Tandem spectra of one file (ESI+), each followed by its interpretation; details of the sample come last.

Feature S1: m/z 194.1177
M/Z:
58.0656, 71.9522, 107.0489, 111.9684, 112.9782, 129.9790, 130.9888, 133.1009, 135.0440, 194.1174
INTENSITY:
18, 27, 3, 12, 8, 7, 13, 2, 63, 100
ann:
C3H8N+, -, C7H7O+ (loss of C4H9NO), -, -, -, -, -, C8H7O2+ (loss of C3H9N), C11H16NO2+ precursor
Annotation: Likely formula C11H16NO2 ([M]+, ion C11H16NO2+). Confidence 0.81. RT 212 s.
Candidates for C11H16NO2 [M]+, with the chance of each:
  (4-carboxyphenyl)methyl-trimethylazanium, C[N+](C)(C)Cc1ccc(C(=O)O)cc1 (48%)
  (3-carboxyphenyl)methyl-trimethylazanium, C[N+](C)(C)Cc1cccc(C(=O)O)c1 (3%)
  something else (49%)

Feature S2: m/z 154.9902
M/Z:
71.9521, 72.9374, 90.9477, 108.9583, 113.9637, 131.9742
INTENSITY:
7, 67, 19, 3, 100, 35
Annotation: Reads as inorganic or metal-containing ion. Confidence 0.80. RT 218 s.

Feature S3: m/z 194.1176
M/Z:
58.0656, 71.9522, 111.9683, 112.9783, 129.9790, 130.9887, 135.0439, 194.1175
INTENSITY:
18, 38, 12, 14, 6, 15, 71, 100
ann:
C3H8N+, -, -, -, -, -, C8H7O2+ (loss of C3H9N), C11H16NO2+ precursor
Annotation: Likely formula C11H16NO2 ([M]+, ion C11H16NO2+). Confidence 0.81. RT 222 s.
Candidates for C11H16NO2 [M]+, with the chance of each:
  (4-carboxyphenyl)methyl-trimethylazanium, C[N+](C)(C)Cc1ccc(C(=O)O)cc1 (48%)
  (3-carboxyphenyl)methyl-trimethylazanium, C[N+](C)(C)Cc1cccc(C(=O)O)c1 (3%)
  something else (49%)

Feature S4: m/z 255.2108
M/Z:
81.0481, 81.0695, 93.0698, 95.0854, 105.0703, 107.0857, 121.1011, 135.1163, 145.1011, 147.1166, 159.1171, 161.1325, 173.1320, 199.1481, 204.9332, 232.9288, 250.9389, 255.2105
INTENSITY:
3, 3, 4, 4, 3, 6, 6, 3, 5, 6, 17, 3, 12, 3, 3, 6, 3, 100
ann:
-, C6H9+, C7H9+, C7H11+, C8H9+, C8H11+, C9H13+, C10H15+, C11H13+, C11H15+, C12H15+ (loss of C7H12), C12H17+ (loss of C7H10), C13H17+ (loss of C6H10), C15H19+ (loss of C4H8), -, -, -, C19H27+ precursor
Annotation: Tentatively androst-5-en-3beta,17beta-diol, CC12CCC(O)CC1=CCC1C2CCC2(C)C(O)CCC12 or a related isomer (C19H30O2, [M+H-2H2O]+). Class: Steroids and steroid derivatives. Confidence 0.54. RT 223 s.
Candidates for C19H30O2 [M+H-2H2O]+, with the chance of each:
  androst-5-en-3beta,17beta-diol, CC12CCC(O)CC1=CCC1C2CCC2(C)C(O)CCC12 (39%)
  CC12C=CCC1C1C(O)CC3CC(O)CCC3(C)C1CC2 (13%)
  Cetadiol, CC12CCC3C(CC=C4CC(O)CCC43C)C1CC(O)C2 (5%)
  something else (43%)

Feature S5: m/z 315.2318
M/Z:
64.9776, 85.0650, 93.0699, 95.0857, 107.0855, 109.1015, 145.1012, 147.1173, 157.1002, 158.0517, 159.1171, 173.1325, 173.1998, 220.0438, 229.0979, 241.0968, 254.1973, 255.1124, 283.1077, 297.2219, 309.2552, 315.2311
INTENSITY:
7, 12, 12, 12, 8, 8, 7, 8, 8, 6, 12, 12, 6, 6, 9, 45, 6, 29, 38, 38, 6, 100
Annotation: Composition C21H31O2+; not identified further. RT 244 s.

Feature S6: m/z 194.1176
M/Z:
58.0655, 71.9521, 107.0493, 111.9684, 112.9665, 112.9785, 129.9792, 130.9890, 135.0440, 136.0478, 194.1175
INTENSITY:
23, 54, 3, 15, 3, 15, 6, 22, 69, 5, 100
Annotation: Likely formula C11H16NO2 ([M]+, ion C11H16NO2+). RT 247 s.

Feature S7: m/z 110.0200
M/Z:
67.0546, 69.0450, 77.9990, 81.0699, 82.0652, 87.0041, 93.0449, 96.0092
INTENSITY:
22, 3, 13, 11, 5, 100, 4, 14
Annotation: Probably not a sample metabolite as such: magnesium adduct ion, MgC2H4N3O+. This scan alone may not settle the call. Confidence 0.90. RT 262 s.

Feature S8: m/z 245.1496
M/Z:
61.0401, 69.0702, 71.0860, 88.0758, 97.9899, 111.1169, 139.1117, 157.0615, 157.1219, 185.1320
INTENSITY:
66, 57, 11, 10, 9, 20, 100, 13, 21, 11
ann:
-, C5H9+, C5H11+, C4H10NO+, -, C8H15+, C9H15O+, C6H9N2O3+ (loss of C5H12O), C9H17O2+ (loss of C2H4N2O2), -
Annotation: Tentatively 2-(carbamoylcarbamoyl)-2-ethyl-3-methylhexanoic acid, CCCC(C)C(CC)(C(=O)O)C(=O)NC(N)=O (C11H20N2O4, [M+H]+). Class: Carboxylic acids and derivatives. Confidence 0.64. RT 262 s.
Candidates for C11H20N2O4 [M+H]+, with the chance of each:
  2-(carbamoylcarbamoyl)-2-ethyl-3-methylhexanoic acid, CCCC(C)C(CC)(C(=O)O)C(=O)NC(N)=O (64%)
  something else (36%)

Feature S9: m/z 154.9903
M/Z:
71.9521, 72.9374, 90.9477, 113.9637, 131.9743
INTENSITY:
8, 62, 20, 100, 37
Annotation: Reads as inorganic or metal-containing ion. Confidence 0.80. RT 266 s.

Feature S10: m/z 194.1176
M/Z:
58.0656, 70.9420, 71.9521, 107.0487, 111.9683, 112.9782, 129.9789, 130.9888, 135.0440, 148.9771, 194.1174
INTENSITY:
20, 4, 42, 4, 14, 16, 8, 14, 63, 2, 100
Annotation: Likely formula C11H16NO2 ([M]+, ion C11H16NO2+). RT 269 s.

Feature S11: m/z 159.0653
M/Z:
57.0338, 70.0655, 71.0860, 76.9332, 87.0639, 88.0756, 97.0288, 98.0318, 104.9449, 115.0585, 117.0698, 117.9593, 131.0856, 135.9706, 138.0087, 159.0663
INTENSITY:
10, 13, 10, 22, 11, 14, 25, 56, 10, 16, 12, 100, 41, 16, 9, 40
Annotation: Reads as inorganic or metal-containing ion. This scan alone may not settle the call. Confidence 0.78. RT 269 s.

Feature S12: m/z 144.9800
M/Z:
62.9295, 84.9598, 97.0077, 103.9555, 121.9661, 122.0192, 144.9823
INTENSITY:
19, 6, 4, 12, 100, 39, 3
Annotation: Reads as inorganic or metal-containing ion. Confidence 0.80. RT 269 s.

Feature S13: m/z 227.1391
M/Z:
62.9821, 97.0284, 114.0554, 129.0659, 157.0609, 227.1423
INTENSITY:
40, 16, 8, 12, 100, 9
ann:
-, C5H5O2+, C5H8NO2+, C5H9N2O2+ (loss of C6H10O), C6H9N2O3+ (loss of C5H10), -
Annotation: Likely pentobarbital, CCCC(C)C1(CC)C(=O)NC(=O)NC1=O (C11H18N2O3, [M+H]+). Class: Azolidines. Confidence 0.73. RT 270 s.
Candidates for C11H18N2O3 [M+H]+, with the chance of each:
  pentobarbital, CCCC(C)C1(CC)C(=O)NC(=O)NC1=O (73%)
  something else (27%)

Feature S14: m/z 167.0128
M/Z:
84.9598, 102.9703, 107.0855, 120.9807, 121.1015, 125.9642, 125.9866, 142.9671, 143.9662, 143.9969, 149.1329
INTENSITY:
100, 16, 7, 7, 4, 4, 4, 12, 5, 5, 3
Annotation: Reads as inorganic or metal-containing ion. Confidence 0.80. RT 271 s.

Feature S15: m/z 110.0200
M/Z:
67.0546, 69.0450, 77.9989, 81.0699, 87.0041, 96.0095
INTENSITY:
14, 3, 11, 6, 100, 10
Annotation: Probably not a sample metabolite as such: magnesium adduct ion, MgC2H4N3O+. This scan alone may not settle the call. Confidence 0.90. RT 274 s.

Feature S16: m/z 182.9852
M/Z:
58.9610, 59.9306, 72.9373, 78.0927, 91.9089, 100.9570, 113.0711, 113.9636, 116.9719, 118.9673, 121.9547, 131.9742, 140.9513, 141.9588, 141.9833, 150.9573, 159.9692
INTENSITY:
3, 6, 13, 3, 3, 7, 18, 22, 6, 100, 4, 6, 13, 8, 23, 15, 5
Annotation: Reads as inorganic or metal-containing ion. Confidence 0.80. RT 280 s.

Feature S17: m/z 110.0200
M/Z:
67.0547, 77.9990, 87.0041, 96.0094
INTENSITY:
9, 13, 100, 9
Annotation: Probably not a sample metabolite as such: magnesium adduct ion, MgC2H4N3O+. This scan alone may not settle the call. Confidence 0.90. RT 284 s.

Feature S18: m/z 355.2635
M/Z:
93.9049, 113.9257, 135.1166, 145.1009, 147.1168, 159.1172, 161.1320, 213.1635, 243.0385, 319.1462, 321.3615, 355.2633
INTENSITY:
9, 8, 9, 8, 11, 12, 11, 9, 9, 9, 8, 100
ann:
-, -, C10H15+, C11H13+, C11H15+, C12H15+, C12H17+, C16H21+, -, -, -, C24H35O2+ precursor
Annotation: Ion formula probably C24H35O2+. Confidence 0.82. RT 286 s.
Candidates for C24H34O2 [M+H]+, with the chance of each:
  CC(=CC=CC(C)=CC(=O)O)C=C1CCCC(C2CC2)=C1CCC(C)C (11%)
  C=CC=C(C)C1CCC2C3CC(=O)C4CC(=O)CCC4(C)C3CCC12C (5%)
  CC=C=C(C)C1CCC2C3CC(=O)C4CC(=O)CCC4(C)C3CCC12C (5%)
  something else (79%)

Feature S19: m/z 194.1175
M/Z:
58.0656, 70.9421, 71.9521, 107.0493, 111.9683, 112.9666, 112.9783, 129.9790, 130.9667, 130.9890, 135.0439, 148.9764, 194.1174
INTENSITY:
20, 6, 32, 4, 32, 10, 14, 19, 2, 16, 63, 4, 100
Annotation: Likely formula C11H16NO2 ([M]+, ion C11H16NO2+). RT 291 s.

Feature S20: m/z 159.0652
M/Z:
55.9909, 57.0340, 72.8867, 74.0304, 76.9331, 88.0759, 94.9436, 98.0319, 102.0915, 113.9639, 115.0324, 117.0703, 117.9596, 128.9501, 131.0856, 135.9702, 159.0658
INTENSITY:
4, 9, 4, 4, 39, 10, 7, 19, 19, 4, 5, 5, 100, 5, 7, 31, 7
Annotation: Reads as inorganic or metal-containing ion. This scan alone may not settle the call. Confidence 0.78. RT 292 s.

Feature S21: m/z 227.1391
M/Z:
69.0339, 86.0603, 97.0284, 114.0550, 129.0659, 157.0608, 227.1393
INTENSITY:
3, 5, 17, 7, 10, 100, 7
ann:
-, C4H8NO+, C5H5O2+, C5H8NO2+, C5H9N2O2+ (loss of C6H10O), C6H9N2O3+ (loss of C5H10), C11H19N2O3+ precursor
Annotation: Likely pentobarbital, CCCC(C)C1(CC)C(=O)NC(=O)NC1=O (C11H18N2O3, [M+H]+). Class: Azolidines. Confidence 0.74. RT 292 s.
Candidates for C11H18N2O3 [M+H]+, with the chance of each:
  pentobarbital, CCCC(C)C1(CC)C(=O)NC(=O)NC1=O (74%)
  something else (26%)

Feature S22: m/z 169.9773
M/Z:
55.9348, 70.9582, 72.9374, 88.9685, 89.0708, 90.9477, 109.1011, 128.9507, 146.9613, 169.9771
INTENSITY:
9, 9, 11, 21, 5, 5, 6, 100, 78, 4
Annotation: Reads as inorganic or metal-containing ion. Confidence 0.80. RT 293 s.

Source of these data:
Source: Rattus
Instrument: Q Exactive
Preparation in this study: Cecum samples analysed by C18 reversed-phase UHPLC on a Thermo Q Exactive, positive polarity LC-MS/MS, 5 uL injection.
Material: cecum
Method: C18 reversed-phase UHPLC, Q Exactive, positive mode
Project: SEED - Rat Cecum
